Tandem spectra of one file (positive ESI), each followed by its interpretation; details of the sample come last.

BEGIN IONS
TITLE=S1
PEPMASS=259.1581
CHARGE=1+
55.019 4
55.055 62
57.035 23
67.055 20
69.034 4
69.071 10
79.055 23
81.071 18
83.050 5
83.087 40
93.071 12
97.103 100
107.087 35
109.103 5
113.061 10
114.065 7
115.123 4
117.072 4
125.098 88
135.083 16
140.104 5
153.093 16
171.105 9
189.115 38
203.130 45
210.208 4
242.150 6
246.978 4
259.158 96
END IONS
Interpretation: Fragments with one fitting formula: 83.087 C6H11+, 83.050 C5H7O+, 81.071 C6H9+, 79.055 C6H7+, 69.071 C5H9+, 67.055 C5H7+, 57.035 C3H5O+, 55.055 C4H7+. Elutes at 5.3 min.

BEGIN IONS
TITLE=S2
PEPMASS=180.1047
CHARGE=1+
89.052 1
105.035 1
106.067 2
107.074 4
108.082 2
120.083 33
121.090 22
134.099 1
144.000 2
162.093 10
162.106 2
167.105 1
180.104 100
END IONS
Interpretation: Losses from the precursor: H2O to 162.093, C2H4O2 to 120.083. Fragments with one fitting formula: 108.082 C7H10N+, 106.067 C7H8N+. Elutes at 5.2 min.

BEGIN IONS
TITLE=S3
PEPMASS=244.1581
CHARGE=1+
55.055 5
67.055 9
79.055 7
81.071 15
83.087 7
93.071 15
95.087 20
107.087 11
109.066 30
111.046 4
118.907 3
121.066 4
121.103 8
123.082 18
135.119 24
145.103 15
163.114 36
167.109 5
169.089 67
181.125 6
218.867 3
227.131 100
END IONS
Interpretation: Losses from the precursor: NH3 to 227.131. Fragments with one fitting formula: 93.071 C7H9+, 81.071 C6H9+, 79.055 C6H7+, 67.055 C5H7+. Elutes at 5.2 min.

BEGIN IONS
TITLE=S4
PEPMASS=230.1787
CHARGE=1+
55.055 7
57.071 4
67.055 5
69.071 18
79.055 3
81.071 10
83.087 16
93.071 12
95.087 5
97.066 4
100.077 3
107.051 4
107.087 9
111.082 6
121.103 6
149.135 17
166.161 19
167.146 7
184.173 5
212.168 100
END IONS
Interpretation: Losses from the precursor: H2O to 212.168, CH2O2 + H2O to 166.161. Elutes at 5.2 min.

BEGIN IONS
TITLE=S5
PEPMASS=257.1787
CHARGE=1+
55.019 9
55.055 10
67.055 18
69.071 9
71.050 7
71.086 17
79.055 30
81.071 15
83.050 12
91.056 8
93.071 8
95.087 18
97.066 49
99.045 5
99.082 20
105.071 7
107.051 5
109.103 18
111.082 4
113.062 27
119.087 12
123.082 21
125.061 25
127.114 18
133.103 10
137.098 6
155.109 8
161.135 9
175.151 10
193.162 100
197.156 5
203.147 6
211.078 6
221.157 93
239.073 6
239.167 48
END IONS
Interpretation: Losses from the precursor: H2O to 239.167, 2 H2O to 221.157, CH2O2 + H2O to 193.162. Fragments with one fitting formula: 93.071 C7H9+, 81.071 C6H9+, 79.055 C6H7+, 71.086 C5H11+, 69.071 C5H9+, 67.055 C5H7+, 55.055 C4H7+, 55.019 C3H3O+. Elutes at 5.2 min.

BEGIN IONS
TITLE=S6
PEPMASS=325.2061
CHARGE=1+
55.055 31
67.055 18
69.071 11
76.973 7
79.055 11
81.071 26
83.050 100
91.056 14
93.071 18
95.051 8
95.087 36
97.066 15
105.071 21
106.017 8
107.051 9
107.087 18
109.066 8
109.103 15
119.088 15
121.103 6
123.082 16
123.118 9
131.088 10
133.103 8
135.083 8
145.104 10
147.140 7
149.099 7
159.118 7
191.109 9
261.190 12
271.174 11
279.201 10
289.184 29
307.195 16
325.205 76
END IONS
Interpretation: Losses from the precursor: H2O to 307.195, 2 H2O to 289.184, 3 H2O to 271.174, CH2O2 + H2O to 261.190. Fragments with one fitting formula: 159.118 C12H15+, 109.066 C7H9O+, 93.071 C7H9+, 83.050 C5H7O+, 81.071 C6H9+, 79.055 C6H7+, 69.071 C5H9+, 67.055 C5H7+, 55.055 C4H7+. Elutes at 5.3 min.

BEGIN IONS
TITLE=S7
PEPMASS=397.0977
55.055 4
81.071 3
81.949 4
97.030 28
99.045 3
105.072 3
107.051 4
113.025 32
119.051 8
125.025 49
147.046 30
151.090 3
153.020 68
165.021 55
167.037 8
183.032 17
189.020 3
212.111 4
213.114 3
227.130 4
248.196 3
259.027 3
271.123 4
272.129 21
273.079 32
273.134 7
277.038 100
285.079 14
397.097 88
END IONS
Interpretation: Fragments with one fitting formula: 97.030 C5H5O2+. Ranked ion formulas (unconfirmed): C19H17N4O4S+, score 0.11. Elutes at 5.2 min.

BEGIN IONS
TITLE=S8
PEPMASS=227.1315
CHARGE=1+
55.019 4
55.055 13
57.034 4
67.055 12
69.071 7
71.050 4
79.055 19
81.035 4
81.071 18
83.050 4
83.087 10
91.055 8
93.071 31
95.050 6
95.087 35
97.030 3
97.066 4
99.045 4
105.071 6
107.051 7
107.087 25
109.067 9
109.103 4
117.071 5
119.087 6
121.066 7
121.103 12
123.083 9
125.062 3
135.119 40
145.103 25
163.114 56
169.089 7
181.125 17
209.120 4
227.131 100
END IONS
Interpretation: Losses from the precursor: CH2O2 to 181.125, CH2O2 + H2O to 163.114. Fragments with one fitting formula: 93.071 C7H9+, 91.055 C7H7+, 83.087 C6H11+, 81.071 C6H9+, 79.055 C6H7+, 69.071 C5H9+, 67.055 C5H7+, 55.055 C4H7+. Elutes at 5.2 min.

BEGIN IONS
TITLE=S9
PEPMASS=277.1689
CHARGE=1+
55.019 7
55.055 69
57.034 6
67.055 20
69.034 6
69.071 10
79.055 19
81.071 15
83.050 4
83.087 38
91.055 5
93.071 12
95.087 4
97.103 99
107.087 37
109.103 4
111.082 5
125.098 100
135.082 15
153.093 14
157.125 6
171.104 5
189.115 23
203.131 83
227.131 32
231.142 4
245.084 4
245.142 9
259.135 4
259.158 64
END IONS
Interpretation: Losses from the precursor: H2O to 259.158. Fragments with one fitting formula: 97.103 C7H13+, 93.071 C7H9+, 83.087 C6H11+, 81.071 C6H9+, 79.055 C6H7+, 69.071 C5H9+, 69.034 C4H5O+, 67.055 C5H7+, 57.034 C3H5O+, 55.055 C4H7+, 55.019 C3H3O+. Elutes at 5.3 min.

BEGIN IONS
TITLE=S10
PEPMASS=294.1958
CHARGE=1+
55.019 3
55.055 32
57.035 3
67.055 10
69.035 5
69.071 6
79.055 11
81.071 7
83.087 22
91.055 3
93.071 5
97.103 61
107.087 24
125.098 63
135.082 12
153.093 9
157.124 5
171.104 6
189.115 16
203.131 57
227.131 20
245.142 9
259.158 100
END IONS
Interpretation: Losses from the precursor: H2O + NH3 to 259.158, C3H9NO2 to 203.131. Fragments with one fitting formula: 83.087 C6H11+, 81.071 C6H9+, 79.055 C6H7+, 69.071 C5H9+, 67.055 C5H7+, 55.055 C4H7+. Elutes at 5.3 min.

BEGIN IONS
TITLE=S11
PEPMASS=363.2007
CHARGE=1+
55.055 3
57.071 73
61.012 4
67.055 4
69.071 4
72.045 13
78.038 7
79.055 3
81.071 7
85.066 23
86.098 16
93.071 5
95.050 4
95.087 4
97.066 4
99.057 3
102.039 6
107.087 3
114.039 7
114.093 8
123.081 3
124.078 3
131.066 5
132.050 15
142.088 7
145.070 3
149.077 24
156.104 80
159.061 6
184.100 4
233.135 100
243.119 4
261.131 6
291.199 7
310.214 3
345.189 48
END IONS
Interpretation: Losses from the precursor: H2O to 345.189. Fragments with one fitting formula: 93.071 C7H9+, 86.098 C5H12N+, 85.066 C5H9O+, 81.071 C6H9+, 72.045 C3H6NO+, 57.071 C4H9+. Possible markers: 86.098 (leucine or isoleucine immonium). Elutes at 5.2 min.

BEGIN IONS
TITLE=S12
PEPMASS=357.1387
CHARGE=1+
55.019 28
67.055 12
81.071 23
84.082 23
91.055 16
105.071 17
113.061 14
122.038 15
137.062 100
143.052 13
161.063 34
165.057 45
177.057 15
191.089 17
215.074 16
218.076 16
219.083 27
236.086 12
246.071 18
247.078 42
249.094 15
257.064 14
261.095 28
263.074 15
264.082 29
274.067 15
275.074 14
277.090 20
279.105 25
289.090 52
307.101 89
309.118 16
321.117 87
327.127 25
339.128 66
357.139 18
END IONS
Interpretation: Losses from the precursor: H2O to 339.128, CH2O to 327.127, 2 H2O to 321.117. Ranked ion formulas (unconfirmed): C18H21N4O2S+, score 0.51. The first would be C18H20N4O2S as [M+H]+. If C18H21N4O2S+: fragments: 339.128 C18H19N4OS+, 327.127 C17H19N4OS+, 321.117 C18H17N4S+, 309.118 C17H17N4S+, 307.101 C17H15N4S+, 264.082 C12H14N3O2S+, 261.095 C15H17O2S+, 257.064 C15H13O2S+, 249.094 C14H17O2S+, 247.078 C14H15O2S+, 246.071 C12H12N3OS+, 236.086 C11H14N3OS+, 219.083 C13H15OS+, 218.076 C11H12N3S+, 191.089 C12H15S+, 161.063 C7H13O2S+, 143.052 C7H11OS+, 91.055 C7H7+, 84.082 C5H10N+, 81.071 C6H9+, 67.055 C5H7+, 55.019 C3H3O+. Elutes at 5.2 min.

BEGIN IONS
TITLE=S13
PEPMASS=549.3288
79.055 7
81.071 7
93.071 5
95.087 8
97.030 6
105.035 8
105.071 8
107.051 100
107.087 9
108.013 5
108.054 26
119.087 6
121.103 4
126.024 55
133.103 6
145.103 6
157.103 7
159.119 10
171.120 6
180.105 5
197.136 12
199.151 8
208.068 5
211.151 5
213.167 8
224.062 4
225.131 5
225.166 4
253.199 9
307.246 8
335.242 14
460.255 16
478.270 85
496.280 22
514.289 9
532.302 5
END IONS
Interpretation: Fragments with one fitting formula: 95.087 C7H11+, 81.071 C6H9+, 79.055 C6H7+. Elutes at 5.2 min.

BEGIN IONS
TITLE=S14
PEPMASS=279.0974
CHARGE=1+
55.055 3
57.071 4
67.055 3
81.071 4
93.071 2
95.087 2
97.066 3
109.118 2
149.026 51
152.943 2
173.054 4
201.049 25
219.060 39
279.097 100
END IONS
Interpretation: Losses from the precursor: C6H6 to 201.049. Fragments with one fitting formula: 97.066 C6H9O+, 81.071 C6H9+, 67.055 C5H7+, 57.071 C4H9+, 55.055 C4H7+. Elutes at 5.2 min.

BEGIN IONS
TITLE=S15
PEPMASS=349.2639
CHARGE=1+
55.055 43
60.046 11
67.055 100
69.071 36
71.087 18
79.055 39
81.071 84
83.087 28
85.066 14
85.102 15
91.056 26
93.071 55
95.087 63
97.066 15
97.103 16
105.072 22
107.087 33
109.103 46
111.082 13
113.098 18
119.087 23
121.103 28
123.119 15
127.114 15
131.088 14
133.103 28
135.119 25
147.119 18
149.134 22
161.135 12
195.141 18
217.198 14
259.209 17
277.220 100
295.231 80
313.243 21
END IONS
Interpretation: Losses from the precursor: 2 H2O to 313.243, 3 H2O to 295.231. Fragments with one fitting formula: 97.066 C6H9O+, 85.102 C6H13+, 85.066 C5H9O+, 83.087 C6H11+, 81.071 C6H9+, 79.055 C6H7+, 71.087 C5H11+, 69.071 C5H9+, 67.055 C5H7+, 60.046 C2H6NO+, 55.055 C4H7+. Elutes at 5.3 min.

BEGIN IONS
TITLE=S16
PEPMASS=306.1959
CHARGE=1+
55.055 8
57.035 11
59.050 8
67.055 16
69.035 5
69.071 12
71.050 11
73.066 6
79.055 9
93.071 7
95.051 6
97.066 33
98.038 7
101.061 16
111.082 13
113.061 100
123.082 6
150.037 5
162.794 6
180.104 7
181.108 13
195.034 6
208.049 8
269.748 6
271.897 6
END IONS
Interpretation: Fragments with one fitting formula: 79.055 C6H7+, 73.066 C4H9O+, 71.050 C4H7O+, 69.071 C5H9+, 69.035 C4H5O+, 67.055 C5H7+, 59.050 C3H7O+, 57.035 C3H5O+, 55.055 C4H7+. Elutes at 5.2 min.

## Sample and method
Organism or sample type: Mus musculus
Acquired on: Q Exactive
Title: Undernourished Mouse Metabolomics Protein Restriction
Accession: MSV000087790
